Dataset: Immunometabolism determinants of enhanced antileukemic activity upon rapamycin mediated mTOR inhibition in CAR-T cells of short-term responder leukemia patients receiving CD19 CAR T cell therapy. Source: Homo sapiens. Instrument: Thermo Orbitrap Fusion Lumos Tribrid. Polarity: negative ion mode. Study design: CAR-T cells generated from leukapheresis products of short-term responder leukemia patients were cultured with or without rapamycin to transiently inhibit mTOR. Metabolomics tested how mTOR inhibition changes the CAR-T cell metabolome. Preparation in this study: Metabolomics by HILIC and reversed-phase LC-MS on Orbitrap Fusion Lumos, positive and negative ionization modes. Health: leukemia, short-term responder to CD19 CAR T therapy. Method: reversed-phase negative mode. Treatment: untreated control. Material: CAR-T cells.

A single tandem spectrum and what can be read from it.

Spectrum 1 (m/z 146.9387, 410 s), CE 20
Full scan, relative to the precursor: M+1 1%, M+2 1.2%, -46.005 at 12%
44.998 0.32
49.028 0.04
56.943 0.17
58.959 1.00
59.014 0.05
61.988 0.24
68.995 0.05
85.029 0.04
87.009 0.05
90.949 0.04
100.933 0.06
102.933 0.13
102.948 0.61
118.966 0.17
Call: Reads as inorganic or metal-containing ion. A better scan would help confirm this.
